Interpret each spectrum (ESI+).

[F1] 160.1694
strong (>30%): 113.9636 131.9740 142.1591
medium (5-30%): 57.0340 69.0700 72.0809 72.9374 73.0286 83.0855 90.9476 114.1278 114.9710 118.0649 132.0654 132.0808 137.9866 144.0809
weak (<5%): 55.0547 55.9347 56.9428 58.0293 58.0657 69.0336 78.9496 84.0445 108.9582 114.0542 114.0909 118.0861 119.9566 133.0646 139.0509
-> Likely formula C9H21NO ([M+H]+, ion C9H22NO+). Much of the strong signal is not assigned to this ion. Retention 2.4 min.

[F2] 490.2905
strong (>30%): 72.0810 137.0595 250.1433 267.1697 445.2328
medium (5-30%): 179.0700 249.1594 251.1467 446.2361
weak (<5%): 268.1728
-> Best ion formula, uncertain: C26H40N3O6+. (p = 0.55). Retention 2.4 min.
Annotated peaks: m/z 445.2328 C24H33N2O6+ loss of C2H7N; m/z 267.1697 C14H23N2O3+; m/z 250.1433 C14H20NO3+; m/z 249.1594 C14H21N2O2+; m/z 179.0700 C10H11O3+; m/z 137.0595 C8H9O2+; m/z 72.0810 C4H10N+

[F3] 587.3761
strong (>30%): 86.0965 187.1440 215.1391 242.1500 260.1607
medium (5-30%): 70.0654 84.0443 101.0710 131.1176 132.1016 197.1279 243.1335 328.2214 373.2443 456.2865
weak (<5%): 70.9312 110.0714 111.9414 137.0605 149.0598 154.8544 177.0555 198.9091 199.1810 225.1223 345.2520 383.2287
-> Best ion formula, uncertain: C27H51N6O8+. (p = 0.78). Retention 2.4 min.
Annotated peaks: m/z 456.2865 C26H38N3O4+; m/z 383.2287 C18H31N4O5+; m/z 373.2443 C17H33N4O5+; m/z 260.1607 C11H22N3O4+; m/z 243.1335 C11H19N2O4+; m/z 242.1500 C11H20N3O3+; m/z 215.1391 C10H19N2O3+; m/z 199.1810 C11H23N2O+; m/z 197.1279 C10H17N2O2+; m/z 187.1440 C9H19N2O2+; m/z 149.0598 C9H9O2+; m/z 137.0605 C8H9O2+; m/z 132.1016 C6H14NO2+; m/z 131.1176 C6H15N2O+; m/z 110.0714 C5H8N3+; m/z 101.0710 C4H9N2O+; m/z 86.0965 C5H12N+; m/z 84.0443 C4H6NO+; m/z 70.0654 C4H8N+

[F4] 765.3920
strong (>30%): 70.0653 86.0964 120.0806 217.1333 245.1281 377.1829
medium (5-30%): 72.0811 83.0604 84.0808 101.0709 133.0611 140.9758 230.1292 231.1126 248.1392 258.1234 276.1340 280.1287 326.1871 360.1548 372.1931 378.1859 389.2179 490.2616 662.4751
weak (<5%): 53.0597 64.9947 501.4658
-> Likely formula C38H52N8O9 ([M+H]+, ion C38H53N8O9+). Likely class: Polypeptides. (p = 0.83). Retention 2.4 min.
Annotated peaks: m/z 490.2616 C19H36N7O8+; m/z 326.1871 C19H24N3O2+; m/z 280.1287 C13H18N3O4+; m/z 276.1340 C14H18N3O3+; m/z 258.1234 C14H16N3O2+; m/z 248.1392 C13H18N3O2+; m/z 245.1281 C14H17N2O2+; m/z 231.1126 C13H15N2O2+; m/z 230.1292 C13H16N3O+; m/z 217.1333 C13H17N2O+; m/z 133.0611 C4H9N2O3+; m/z 120.0806 C8H10N+; m/z 101.0709 C4H9N2O+; m/z 86.0964 C5H12N+; m/z 84.0808 C5H10N+; m/z 83.0604 C4H7N2+; m/z 72.0811 C4H10N+; m/z 70.0653 C4H8N+

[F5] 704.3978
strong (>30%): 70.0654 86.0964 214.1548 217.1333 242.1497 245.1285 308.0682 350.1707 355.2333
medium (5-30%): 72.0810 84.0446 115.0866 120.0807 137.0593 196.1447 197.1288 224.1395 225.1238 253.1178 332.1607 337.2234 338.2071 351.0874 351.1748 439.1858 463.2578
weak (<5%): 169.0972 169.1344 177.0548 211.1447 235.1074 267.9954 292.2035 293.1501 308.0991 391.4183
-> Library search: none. No confident formula. Fragments with one fitting formula: 120.0807 C8H10N+, 115.0866 C5H11N2O+, 86.0964 C5H12N+, 84.0446 C4H6NO+, 72.0810 C4H10N+, 70.0654 C4H8N+. Retention 2.5 min.

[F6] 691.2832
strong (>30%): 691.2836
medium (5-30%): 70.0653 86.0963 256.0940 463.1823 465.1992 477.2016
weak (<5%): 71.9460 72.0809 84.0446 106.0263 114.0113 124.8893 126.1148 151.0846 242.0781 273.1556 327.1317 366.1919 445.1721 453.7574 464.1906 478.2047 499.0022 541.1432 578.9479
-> Best ion formula, uncertain: C35H44N2NaO11+. This ion alone may not settle the call. (p = 0.76). Retention 2.5 min.
Annotated peaks: m/z 691.2836 precursor; m/z 465.1992 C24H30N2NaO6+; m/z 463.1823 C24H28N2NaO6+; m/z 366.1919 C19H28NO6+; m/z 327.1317 C16H20N2NaO4+; m/z 256.0940 C13H15NNaO3+; m/z 242.0781 C12H13NNaO3+; m/z 151.0846 C6H12N2NaO+; m/z 106.0263 C4H5NNaO+; m/z 86.0963 C5H12N+; m/z 84.0446 C4H6NO+; m/z 72.0809 C4H10N+; m/z 70.0653 C4H8N+

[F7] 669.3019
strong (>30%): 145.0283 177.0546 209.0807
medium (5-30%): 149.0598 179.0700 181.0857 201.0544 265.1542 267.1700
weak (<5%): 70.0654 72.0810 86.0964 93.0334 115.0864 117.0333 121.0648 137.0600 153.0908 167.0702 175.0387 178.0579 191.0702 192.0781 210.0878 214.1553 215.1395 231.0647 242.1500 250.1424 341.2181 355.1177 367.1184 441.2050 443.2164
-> Best ion formula, uncertain: C35H45N2O11+. (p = 0.78). Retention 2.5 min.
Annotated peaks: m/z 355.1177 C20H19O6+; m/z 267.1700 C14H23N2O3+; m/z 265.1542 C14H21N2O3+; m/z 209.0807 C11H13O4+; m/z 201.0544 C12H9O3+; m/z 191.0702 C11H11O3+; m/z 181.0857 C10H13O3+; m/z 179.0700 C10H11O3+; m/z 177.0546 C10H9O3+; m/z 167.0702 C9H11O3+; m/z 149.0598 C9H9O2+; m/z 145.0283 C9H5O2+; m/z 72.0810 C4H10N+

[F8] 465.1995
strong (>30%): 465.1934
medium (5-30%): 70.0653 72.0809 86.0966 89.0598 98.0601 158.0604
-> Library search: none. Candidate ion formulas, none certain: C26H29N2O6+ 0.11. Fragments with one fitting formula: 98.0601 C5H8NO+, 89.0598 C4H9O2+, 86.0966 C5H12N+, 72.0809 C4H10N+, 70.0653 C4H8N+. Retention 2.5 min.

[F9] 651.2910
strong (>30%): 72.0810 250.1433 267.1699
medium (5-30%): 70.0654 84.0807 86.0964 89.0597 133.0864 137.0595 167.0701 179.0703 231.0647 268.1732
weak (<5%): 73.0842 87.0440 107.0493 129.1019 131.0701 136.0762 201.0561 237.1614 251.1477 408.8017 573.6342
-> Best ion formula, uncertain: C35H43N2O10+. (p = 0.69). Retention 2.5 min.
Annotated peaks: m/z 267.1699 C14H23N2O3+; m/z 250.1433 C14H20NO3+; m/z 231.0647 C13H11O4+; m/z 179.0703 C10H11O3+; m/z 167.0701 C9H11O3+; m/z 137.0595 C8H9O2+; m/z 129.1019 C6H13N2O+; m/z 107.0493 C7H7O+; m/z 87.0440 C4H7O2+; m/z 86.0964 C5H12N+; m/z 84.0807 C5H10N+; m/z 72.0810 C4H10N+; m/z 70.0654 C4H8N+

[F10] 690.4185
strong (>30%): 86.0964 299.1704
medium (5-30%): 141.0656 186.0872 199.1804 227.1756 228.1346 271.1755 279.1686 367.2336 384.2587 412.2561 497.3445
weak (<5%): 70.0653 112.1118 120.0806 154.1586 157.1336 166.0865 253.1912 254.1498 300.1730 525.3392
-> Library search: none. No confident formula. Fragments with one fitting formula: 141.0656 C6H9N2O2+, 86.0964 C5H12N+. Retention 2.6 min.

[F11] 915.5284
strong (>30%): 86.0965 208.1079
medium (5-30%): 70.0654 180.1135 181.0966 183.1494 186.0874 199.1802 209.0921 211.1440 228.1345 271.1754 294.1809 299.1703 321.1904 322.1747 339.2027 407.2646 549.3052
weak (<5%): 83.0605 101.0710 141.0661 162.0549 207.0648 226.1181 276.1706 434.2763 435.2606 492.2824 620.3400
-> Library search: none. No confident formula. Fragments with one fitting formula: 86.0965 C5H12N+, 70.0654 C4H8N+. Retention 2.6 min.

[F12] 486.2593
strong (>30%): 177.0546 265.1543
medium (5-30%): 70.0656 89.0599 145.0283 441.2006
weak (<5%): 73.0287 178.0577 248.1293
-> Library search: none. Candidate ion formulas, none certain: C26H36N3O6+ 0.30. Fragments with one fitting formula: 89.0599 C4H9O2+, 70.0656 C4H8N+. Retention 2.7 min.

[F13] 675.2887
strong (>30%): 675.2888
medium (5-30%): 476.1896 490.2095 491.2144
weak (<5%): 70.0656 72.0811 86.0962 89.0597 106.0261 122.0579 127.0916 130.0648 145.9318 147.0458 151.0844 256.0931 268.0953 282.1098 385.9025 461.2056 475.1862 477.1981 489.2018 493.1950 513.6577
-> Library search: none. No confident formula. Fragments with one fitting formula: 130.0648 C9H8N+, 89.0597 C4H9O2+, 72.0811 C4H10N+, 70.0656 C4H8N+. Retention 2.7 min.

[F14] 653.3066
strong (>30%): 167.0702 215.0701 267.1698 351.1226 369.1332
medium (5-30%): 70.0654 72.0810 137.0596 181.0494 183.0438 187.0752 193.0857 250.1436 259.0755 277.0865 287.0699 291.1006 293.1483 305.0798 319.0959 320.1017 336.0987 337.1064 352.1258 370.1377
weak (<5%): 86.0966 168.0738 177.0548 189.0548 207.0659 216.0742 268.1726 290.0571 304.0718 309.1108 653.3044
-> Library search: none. No confident formula. Fragments with one fitting formula: 72.0810 C4H10N+, 70.0654 C4H8N+. Retention 2.7 min.

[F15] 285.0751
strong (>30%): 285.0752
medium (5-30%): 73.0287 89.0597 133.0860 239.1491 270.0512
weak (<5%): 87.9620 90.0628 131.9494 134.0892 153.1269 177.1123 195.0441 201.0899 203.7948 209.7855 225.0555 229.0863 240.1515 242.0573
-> Likely formula C16H12O5 ([M+H]+, ion C16H13O5+). Retention 2.7 min.

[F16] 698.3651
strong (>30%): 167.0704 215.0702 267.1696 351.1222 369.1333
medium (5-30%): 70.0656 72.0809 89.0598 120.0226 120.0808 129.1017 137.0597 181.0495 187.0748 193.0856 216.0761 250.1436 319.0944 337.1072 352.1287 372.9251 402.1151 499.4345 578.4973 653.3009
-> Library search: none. No confident formula. Fragments with one fitting formula: 120.0808 C8H10N+, 89.0598 C4H9O2+, 72.0809 C4H10N+, 70.0656 C4H8N+. Retention 2.7 min.

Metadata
Source given for the study: environmental samples
Mass spectrometer: Q Exactive
Preparation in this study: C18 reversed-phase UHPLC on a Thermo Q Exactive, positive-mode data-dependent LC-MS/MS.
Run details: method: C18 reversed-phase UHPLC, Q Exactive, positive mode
Project: EMP 500 Metabolomics
Keywords: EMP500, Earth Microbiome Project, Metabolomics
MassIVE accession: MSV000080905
